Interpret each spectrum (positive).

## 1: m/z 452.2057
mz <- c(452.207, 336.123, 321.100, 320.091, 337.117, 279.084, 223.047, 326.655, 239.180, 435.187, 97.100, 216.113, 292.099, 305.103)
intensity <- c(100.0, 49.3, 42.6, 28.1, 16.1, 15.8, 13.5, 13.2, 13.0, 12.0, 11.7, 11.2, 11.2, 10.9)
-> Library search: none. No formula scored well. Retention time: 3.5 min.

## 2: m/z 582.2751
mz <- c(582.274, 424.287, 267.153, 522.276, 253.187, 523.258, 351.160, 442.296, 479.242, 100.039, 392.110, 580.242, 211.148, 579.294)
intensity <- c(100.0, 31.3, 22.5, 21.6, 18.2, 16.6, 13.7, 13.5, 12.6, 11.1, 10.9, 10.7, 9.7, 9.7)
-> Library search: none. No formula scored well. Low-mass fragments fit 100.039 C4H6NO2+. Retention time: 3.5 min.

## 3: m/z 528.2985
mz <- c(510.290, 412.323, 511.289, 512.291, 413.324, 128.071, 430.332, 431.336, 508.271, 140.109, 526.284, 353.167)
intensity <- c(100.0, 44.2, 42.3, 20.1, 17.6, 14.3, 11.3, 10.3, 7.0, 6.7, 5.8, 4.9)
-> C27H46NO7S+; most likely C27H45NO7S as [M+H]+. No structure assigned. Retention time: 2.9 min.

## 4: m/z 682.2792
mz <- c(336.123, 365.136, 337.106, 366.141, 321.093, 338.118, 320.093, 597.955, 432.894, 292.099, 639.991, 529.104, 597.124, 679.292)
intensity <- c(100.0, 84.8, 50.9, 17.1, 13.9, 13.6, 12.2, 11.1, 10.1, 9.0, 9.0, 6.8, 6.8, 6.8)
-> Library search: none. Candidate ion formulas, none certain: C35H44N3O9S+ (77% of fragment height). Retention time: 3.8 min.

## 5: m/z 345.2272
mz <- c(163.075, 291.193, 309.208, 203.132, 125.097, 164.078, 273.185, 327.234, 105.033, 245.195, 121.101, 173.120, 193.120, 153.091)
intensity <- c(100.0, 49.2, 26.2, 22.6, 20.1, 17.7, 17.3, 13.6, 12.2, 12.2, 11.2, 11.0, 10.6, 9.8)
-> C18H33O6+; most likely C18H32O6 as [M+H]+. No structure assigned. Retention time: 3.8 min.

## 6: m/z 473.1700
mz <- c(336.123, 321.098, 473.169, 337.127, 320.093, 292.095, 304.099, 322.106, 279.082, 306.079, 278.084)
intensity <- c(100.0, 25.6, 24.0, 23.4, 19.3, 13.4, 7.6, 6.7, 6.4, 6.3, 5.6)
assignment <- c("C20H18NO4+", NA, "C27H25N2O6+ precursor", NA, NA, NA, NA, NA, NA, NA, NA)
-> Tentative composition C27H25N2O6+. Confidence 0.88. Retention time: 3.4 min.

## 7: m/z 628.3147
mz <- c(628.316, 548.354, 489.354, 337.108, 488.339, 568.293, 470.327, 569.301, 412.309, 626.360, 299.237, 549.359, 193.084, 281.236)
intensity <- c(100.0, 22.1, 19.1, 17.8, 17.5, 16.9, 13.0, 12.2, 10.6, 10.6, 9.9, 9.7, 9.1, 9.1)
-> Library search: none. No formula scored well. Mass differences fit C2H4O2 to 568.293. Retention time: 3.6 min.

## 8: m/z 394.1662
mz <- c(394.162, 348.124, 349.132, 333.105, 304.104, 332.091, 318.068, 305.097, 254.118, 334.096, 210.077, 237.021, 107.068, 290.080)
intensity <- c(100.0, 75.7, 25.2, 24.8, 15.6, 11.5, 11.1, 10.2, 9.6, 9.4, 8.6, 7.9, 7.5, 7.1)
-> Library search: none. No formula scored well. Mass differences fit C2H6O to 348.124. Retention time: 3.3 min.

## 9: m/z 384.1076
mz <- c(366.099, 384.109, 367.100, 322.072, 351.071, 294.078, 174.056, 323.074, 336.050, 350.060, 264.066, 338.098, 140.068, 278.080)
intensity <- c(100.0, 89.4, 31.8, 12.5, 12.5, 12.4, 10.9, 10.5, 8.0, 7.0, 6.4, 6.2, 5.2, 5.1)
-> Tentative composition C20H18NO7+. Retention time: 2.8 min.

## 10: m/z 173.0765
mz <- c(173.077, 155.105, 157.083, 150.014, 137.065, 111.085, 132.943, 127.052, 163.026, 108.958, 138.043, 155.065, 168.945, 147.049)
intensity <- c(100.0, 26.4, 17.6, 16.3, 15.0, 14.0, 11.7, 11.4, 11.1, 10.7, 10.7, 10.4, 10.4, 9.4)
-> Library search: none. No formula scored well. Mass differences fit H2O to 155.065. Retention time: 1.3 min.

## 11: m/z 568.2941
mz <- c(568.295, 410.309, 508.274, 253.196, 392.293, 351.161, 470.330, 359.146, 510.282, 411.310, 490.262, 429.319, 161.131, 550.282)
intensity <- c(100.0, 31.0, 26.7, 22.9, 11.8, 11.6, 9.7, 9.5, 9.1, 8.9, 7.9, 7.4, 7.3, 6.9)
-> Tentative composition C29H46NO8S+. Retention time: 3.5 min.

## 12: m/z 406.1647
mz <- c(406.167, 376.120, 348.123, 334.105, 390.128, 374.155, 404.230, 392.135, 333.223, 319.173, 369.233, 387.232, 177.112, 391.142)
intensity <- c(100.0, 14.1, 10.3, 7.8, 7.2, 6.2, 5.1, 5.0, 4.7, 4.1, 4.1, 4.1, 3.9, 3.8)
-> Composition C24H24NO5+; not identified further. A better scan would help confirm this. Retention time: 3.5 min.

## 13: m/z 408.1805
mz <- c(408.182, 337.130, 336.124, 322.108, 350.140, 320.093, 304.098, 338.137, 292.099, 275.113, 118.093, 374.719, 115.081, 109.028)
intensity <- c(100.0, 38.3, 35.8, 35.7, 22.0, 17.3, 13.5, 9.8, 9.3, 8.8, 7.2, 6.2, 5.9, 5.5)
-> C24H26NO5+; most likely C24H25NO5 as [M+H]+. No structure assigned. Retention time: 3.4 min.

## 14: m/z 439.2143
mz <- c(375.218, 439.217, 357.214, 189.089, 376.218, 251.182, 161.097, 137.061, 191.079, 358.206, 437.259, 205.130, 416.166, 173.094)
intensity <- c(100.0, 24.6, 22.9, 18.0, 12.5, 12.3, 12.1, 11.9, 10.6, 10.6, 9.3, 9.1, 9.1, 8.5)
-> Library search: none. No formula scored well. Retention time: 2.7 min.

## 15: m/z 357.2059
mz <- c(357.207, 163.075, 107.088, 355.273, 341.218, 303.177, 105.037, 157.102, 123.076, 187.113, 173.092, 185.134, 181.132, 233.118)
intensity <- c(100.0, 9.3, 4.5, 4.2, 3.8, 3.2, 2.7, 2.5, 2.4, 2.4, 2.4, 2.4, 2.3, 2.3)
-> [M+H]+ of C22H28O4; best candidate, uncertain: vamorolone, CC1CC2C3CCC4=CC(=O)C=CC4(C)C3=CCC2(C)C1(O)C(=O)CO. Retention time: 3.3 min.

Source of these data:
Organism or sample type: Homo sapiens
Instrument: maXis
Study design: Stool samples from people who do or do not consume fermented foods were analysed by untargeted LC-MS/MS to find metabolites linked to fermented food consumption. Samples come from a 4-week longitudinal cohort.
This injection: material: feces
Project: Danone fermentation study
